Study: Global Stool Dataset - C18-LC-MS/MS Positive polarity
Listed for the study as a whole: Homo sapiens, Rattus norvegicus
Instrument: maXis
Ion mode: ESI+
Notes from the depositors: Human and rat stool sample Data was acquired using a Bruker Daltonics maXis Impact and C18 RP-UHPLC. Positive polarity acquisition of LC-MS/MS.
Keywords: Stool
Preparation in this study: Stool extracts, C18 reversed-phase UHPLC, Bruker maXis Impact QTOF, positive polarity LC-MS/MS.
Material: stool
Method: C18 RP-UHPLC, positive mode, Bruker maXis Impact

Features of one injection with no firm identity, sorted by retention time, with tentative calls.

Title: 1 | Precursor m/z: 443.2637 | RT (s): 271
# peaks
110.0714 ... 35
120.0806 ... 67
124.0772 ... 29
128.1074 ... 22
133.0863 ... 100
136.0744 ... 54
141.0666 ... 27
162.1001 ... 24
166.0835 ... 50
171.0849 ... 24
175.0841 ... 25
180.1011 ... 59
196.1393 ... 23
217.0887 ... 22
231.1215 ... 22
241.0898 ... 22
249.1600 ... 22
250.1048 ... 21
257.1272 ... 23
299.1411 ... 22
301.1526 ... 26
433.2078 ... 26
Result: Fragments with one fitting formula: 133.0863 C6H13O3+, 128.1074 C7H14NO+, 120.0806 C8H10N+.

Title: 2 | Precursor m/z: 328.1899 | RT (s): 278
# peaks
123.0429 ... 3 C7H7O2+
124.0730 ... 3
133.0638 ... 3 C9H9O+ loss of C11H17NO2
135.0800 ... 2 C9H11O+ loss of C11H15NO2
137.0591 ... 4 C8H9O2+ loss of C12H17NO
138.0617 ... 2
144.0901 ... 3
167.0711 ... 5
168.0819 ... 13
169.0843 ... 3
185.0489 ... 3
210.1287 ... 2
212.1049 ... 9
213.1057 ... 2
229.1339 ... 3
238.1591 ... 5 C17H20N+ loss of C3H6O3
266.1533 ... 28 C18H20NO+ loss of C2H6O2
267.1556 ... 5
284.1638 ... 7 C18H22NO2+ loss of C2H4O
285.1645 ... 4
310.1852 ... 2
328.1902 ... 100 C20H26NO3+ (precursor)
Result: Tentative composition C20H26NO3+.

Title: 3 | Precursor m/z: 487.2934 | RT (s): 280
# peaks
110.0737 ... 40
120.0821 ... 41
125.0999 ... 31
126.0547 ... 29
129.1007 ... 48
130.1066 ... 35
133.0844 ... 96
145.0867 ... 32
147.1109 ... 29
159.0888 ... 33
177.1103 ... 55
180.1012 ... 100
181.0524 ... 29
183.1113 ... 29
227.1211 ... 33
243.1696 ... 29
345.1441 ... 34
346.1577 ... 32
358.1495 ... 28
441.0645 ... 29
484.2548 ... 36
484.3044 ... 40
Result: Fragments with one fitting formula: 126.0547 C6H8NO2+.

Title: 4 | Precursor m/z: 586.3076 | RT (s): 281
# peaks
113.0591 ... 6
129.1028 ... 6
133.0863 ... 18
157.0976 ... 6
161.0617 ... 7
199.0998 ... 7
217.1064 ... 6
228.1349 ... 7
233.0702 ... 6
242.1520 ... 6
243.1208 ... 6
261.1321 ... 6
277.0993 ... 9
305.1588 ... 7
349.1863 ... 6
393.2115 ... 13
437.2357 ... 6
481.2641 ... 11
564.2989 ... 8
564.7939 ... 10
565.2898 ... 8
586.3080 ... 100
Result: Fragments with one fitting formula: 133.0863 C6H13O3+, 129.1028 C6H13N2O+.

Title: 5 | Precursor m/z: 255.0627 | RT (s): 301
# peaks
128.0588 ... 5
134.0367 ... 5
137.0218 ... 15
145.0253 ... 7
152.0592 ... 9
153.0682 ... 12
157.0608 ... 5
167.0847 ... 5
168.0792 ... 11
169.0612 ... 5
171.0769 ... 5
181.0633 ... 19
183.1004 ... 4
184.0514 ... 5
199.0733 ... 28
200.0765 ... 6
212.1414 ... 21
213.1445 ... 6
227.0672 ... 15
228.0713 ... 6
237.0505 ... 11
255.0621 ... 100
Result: Tentative composition C13H12NaO4+.

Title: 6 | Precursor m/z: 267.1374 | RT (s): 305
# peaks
103.0556 ... 10
105.0714 ... 13
107.0487 ... 100 C7H7O+ loss of C11H12O
108.0537 ... 14
115.0552 ... 12
121.0673 ... 9
128.0602 ... 8
130.0633 ... 10
131.0471 ... 10
133.0638 ... 67 C9H9O+ loss of C9H10O
134.0665 ... 13
135.0415 ... 7
141.0689 ... 13 C11H9+ loss of C7H10O2
145.0649 ... 18 C10H9O+ loss of C8H10O
147.0798 ... 23 C10H11O+ loss of C8H8O
159.0808 ... 28 C11H11O+ loss of C7H8O
160.0827 ... 8
166.0497 ... 17
169.0745 ... 8
172.0860 ... 11
180.0664 ... 8
222.1075 ... 12
Result: The ion is C18H19O2+.
Chance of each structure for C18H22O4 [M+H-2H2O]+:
- Enterodiol, OCC(Cc1cccc(O)c1)C(CO)Cc1cccc(O)c1 0.28
- not listed 0.72

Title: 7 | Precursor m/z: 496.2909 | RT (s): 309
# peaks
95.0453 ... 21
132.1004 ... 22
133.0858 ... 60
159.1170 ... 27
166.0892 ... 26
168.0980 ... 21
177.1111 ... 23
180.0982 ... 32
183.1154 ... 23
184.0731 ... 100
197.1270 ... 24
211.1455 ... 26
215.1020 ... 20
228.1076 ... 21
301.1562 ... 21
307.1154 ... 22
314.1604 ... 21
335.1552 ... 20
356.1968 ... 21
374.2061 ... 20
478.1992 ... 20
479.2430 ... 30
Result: Fragments with one fitting formula: 159.1170 C12H15+, 133.0858 C6H13O3+.

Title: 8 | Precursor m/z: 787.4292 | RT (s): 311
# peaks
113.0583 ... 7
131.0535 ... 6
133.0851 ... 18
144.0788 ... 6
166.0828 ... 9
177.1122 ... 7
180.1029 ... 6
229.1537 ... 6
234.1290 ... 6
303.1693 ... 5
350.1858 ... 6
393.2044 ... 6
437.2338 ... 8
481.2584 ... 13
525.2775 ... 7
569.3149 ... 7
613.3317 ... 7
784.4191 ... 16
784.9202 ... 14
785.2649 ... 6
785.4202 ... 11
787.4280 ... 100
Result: Unknown.
